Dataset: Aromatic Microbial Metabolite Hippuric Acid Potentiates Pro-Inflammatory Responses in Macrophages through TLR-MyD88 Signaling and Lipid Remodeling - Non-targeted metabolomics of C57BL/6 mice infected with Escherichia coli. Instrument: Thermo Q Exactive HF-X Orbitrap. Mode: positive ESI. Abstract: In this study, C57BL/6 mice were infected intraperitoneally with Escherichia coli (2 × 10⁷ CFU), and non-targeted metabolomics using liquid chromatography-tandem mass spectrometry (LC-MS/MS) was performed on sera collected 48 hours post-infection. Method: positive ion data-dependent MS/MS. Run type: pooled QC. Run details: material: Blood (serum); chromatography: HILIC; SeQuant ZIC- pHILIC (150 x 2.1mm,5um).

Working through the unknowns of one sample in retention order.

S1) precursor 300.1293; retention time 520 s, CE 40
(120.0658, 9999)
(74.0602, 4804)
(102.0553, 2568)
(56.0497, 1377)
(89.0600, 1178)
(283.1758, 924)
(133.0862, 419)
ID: Mass differences fit C6H12O6 to 120.0658. Formula candidates: C10H22NO9+ 0.87. If C10H22NO9+: peaks explained: 133.0862 C6H13O3+, 89.0600 C4H9O2+. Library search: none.

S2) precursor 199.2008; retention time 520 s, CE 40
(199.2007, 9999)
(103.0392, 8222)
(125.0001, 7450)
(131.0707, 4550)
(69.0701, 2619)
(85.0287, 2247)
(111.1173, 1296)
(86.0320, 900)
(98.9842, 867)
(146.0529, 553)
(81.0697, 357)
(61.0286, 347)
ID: No formula scored well. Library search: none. The spectrum may be mixed.

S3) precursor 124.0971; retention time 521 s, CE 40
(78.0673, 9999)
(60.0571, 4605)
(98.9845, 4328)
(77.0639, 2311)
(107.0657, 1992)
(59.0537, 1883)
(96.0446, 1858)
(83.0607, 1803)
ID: No formula scored well. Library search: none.

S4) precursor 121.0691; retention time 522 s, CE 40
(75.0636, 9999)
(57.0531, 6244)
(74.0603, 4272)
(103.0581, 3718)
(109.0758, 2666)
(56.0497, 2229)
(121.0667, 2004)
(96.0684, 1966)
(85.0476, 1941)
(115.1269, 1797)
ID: The ion is C4H10NO3+. What was isolated is the M+1 isotope of that ion.

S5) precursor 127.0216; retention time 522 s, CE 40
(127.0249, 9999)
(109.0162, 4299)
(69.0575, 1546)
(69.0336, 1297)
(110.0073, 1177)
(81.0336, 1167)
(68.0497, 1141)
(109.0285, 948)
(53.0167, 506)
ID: By mass alone: 81.0336 C5H5O+, 69.0336 C4H5O+. No formula scored well. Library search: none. The spectrum may be mixed.

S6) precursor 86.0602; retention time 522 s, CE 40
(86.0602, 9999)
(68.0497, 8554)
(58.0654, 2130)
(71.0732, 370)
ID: Likely formula C4H7NO ([M+H]+, ion C4H8NO+). Confidence 0.90.
Assigned peaks: 58.0654 C3H8N+ (loss of CO); 68.0497 C4H6N+ (loss of H2O); 86.0602 C4H8NO+ (precursor)

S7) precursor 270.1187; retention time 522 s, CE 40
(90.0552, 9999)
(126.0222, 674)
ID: Tentative composition C9H20NO8+. A better scan would help confirm this. Confidence 0.78.
Assigned peaks: 90.0552 C3H8NO2+

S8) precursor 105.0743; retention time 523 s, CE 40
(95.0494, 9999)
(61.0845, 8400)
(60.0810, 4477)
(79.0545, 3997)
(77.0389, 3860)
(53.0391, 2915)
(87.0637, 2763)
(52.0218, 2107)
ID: Mass differences fit H2O to 87.0637, CO2 to 61.0845. No formula scored well. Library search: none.

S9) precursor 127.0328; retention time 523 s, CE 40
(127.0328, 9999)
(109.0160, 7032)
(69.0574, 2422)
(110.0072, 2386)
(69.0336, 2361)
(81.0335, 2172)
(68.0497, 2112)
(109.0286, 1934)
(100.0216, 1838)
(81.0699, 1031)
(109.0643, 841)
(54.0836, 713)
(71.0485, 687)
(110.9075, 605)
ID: Mass differences fit NH3 to 110.0072. By mass alone: 68.0497 C4H6N+. No formula scored well. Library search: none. The spectrum may be mixed.

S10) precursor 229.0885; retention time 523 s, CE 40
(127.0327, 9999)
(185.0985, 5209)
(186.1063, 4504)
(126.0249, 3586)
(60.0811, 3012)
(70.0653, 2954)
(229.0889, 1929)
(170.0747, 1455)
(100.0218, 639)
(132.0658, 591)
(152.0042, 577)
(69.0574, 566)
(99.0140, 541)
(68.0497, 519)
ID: Mass differences fit CO2 to 185.0985. No formula scored well. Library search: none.

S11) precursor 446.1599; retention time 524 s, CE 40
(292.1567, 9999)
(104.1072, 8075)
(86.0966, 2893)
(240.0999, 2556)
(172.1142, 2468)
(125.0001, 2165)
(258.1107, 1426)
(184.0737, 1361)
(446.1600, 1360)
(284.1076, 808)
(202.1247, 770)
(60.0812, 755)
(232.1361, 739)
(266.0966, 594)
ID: By mass alone: 104.1072 C5H14NO+, 86.0966 C5H12N+, 60.0812 C3H10N+. Commonly read as 104.1072 (choline), though other structures fit. No formula scored well. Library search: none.

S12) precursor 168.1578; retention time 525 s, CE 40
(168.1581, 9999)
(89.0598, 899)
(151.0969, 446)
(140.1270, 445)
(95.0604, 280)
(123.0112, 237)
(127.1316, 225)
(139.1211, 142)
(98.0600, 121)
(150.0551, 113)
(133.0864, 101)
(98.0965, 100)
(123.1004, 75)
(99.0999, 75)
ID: Tentative composition C10H19N2+. What was isolated is the M+1 isotope of that ion.

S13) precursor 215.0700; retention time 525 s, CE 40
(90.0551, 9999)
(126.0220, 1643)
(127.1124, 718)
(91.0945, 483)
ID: By mass alone: 90.0551 C3H8NO2+. Formula candidates: C5H15N2O5S+ 0.49. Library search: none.

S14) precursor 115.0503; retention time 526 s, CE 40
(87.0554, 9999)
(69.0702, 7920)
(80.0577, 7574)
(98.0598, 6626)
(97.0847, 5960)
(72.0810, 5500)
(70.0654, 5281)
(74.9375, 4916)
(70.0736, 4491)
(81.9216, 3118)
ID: Likely formula C4H6N2O2 ([M+H]+, ion C4H7N2O2+).

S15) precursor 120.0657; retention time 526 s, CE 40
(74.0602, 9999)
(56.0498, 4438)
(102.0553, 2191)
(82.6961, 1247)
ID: Likely formula C4H9NO3 ([M+H]+, ion C4H10NO3+). Class: Carboxylic acids and derivatives. Confidence 1.00.
Assigned peaks: 56.0498 C3H6N+ (loss of CH2O2 + H2O); 74.0602 C3H8NO+ (loss of CH2O2); 102.0553 C4H8NO2+ (loss of H2O)
Structure candidates for C4H9NO3 [M+H]+, most likely first: threonine, CC(O)C(N)C(=O)O: 0.16; other: 0.84

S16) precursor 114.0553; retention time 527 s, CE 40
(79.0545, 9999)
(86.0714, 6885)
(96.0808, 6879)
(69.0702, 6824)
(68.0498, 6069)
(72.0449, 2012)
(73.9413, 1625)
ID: Tentative composition C5H8NO2+. May be an in-source fragment. The spectrum may be mixed.

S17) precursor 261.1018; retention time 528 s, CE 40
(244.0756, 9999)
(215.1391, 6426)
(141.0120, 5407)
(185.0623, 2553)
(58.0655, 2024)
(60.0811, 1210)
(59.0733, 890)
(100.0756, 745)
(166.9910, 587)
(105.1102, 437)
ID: Mass differences fit NH3 to 244.0756. By mass alone: 100.0756 C5H10NO+, 60.0811 C3H10N+, 58.0655 C3H8N+. No formula scored well. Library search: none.

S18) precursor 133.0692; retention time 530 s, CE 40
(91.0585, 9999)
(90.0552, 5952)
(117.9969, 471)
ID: The ion is C5H10NO3+. What was isolated is the M+1 isotope of that ion. The spectrum may be mixed.

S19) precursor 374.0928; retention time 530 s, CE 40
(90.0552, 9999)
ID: By mass alone: 90.0552 C3H8NO2+. No formula scored well. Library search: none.

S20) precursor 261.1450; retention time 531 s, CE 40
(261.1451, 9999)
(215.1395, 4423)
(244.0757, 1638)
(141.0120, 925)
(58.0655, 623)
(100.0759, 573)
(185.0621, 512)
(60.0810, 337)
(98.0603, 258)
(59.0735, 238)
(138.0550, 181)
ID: Mass differences fit CH2O2 to 215.1395, C8H13NO5 to 58.0655. By mass alone: 100.0759 C5H10NO+, 98.0603 C5H8NO+, 60.0810 C3H10N+, 58.0655 C3H8N+. No formula scored well. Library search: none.

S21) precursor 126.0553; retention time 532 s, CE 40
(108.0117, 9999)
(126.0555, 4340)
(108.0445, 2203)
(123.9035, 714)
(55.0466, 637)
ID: Tentative composition C6H8NO2+. May be an in-source fragment. The spectrum may be mixed.

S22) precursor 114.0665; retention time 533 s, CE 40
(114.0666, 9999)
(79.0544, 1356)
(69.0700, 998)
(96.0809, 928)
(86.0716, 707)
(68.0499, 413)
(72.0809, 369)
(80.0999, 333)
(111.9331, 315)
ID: The ion is C4H8N3O+. A better scan would help confirm this.

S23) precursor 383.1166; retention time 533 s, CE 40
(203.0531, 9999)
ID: Tentative composition C12H24NaO12+. A better scan would help confirm this. Confidence 0.70.
Assigned peaks: 203.0531 C6H12NaO6+

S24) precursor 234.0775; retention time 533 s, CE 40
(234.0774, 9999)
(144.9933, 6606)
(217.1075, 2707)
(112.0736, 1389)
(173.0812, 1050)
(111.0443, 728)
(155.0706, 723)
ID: Likely formula C7H17NO4S ([M+Na]+, ion C7H17NNaO4S+). Class: Organic sulfonic acids and derivatives. Confidence 0.75.
Assigned peaks: 111.0443 C6H7O2+; 112.0736 C4H11NNaO+; 144.9933 C3H6NaO3S+ (loss of C4H11NO); 234.0774 C7H17NNaO4S+ (precursor)
Structure candidates for C7H17NO4S [M+Na]+, most likely first: C[N+](C)(CCO)CCCS(=O)(=O)[O-]: 0.35; other: 0.65

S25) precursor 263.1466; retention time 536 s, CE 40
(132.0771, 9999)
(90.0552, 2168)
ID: Tentatively Creatine, CN(CC(=O)O)C(=N)N (C4H9N3O2, [2M+H]+). Class: Carboxylic acids and derivatives. Another ion of the same compound would help confirm this. Confidence 0.53.
Assigned peaks: 90.0552 C3H8NO2+; 132.0771 C4H10N3O2+

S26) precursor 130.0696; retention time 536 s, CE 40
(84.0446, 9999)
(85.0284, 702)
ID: The ion is C5H9N2O2+. Class: Carboxylic acids and derivatives. What was isolated is the M+1 isotope of that ion. Confidence 0.95. The spectrum may be mixed.

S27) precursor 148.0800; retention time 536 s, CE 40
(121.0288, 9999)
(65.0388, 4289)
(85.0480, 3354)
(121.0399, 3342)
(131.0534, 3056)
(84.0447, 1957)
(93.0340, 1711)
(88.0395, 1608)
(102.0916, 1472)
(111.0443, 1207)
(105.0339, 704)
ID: Tentative composition C5H11N2O3+. What was isolated is the M+1 isotope of that ion.

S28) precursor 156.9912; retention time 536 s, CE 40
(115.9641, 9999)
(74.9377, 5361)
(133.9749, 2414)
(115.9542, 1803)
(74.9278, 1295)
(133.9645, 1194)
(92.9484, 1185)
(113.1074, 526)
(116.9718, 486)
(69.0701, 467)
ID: Likely inorganic or metal-containing ion. Confidence 0.80.

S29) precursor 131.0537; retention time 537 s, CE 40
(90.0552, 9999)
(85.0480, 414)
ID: The ion is C5H8NO3+. What was isolated is the M+1 isotope of that ion. Confidence 0.91.
